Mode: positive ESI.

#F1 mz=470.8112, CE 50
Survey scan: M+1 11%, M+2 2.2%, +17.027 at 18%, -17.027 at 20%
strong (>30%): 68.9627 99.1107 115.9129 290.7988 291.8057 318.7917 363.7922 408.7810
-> Reads as inorganic or metal-containing ion. Retention time: 9.4 min.

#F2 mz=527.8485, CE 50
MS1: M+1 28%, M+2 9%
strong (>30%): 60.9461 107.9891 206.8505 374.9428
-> Reads as inorganic or metal-containing ion. Retention time: 9.4 min.

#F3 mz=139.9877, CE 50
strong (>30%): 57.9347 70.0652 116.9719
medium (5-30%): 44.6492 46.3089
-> Reads as inorganic or metal-containing ion. A better scan would help confirm this. Retention time: 9.4 min.

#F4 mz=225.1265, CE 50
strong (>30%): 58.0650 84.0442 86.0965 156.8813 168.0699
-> Best ion formula, uncertain: C8H21N2O3S+. The spectrum may be mixed. Retention time: 9.4 min.
Structure candidates for C8H21N2O3S [M]+, most likely first: 0.24 3-aminopropyl-dimethyl-(3-sulfopropyl)azanium, C[N+](C)(CCCN)CCCS(=O)(=O)O | 0.76 something else
Peaks: 58.0650 C3H8N+ | 84.0442 C4H6NO+ | 86.0965 C5H12N+ | 168.0699 C5H14NO3S+ loss of C3H7N

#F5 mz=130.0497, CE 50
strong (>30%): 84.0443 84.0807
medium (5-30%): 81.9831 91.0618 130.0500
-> Likely formula C5H7NO3 ([M+H]+, ion C5H8NO3+). The spectrum may be mixed. Retention time: 9.4 min.

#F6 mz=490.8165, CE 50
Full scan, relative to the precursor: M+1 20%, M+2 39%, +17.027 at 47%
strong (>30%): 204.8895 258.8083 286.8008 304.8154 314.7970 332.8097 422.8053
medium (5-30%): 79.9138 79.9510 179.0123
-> Reads as inorganic or metal-containing ion. Retention time: 9.4 min.

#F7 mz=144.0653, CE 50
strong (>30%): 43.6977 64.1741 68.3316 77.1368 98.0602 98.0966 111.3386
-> The ion is C6H10NO3+. A better scan would help confirm this. Some main peaks are unassigned, so the spectrum may be mixed. The spectrum may be mixed. Retention time: 9.4 min.

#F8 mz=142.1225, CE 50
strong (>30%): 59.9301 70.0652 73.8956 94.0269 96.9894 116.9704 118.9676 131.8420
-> Best ion formula, uncertain: C8H16NO+. Some main peaks are unassigned, so the spectrum may be mixed. The spectrum may be mixed. Retention time: 9.4 min.

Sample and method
Instrument: Thermo Orbitrap Exploris 240
Run type: blank
Run details: material: Bacterial cells
Project: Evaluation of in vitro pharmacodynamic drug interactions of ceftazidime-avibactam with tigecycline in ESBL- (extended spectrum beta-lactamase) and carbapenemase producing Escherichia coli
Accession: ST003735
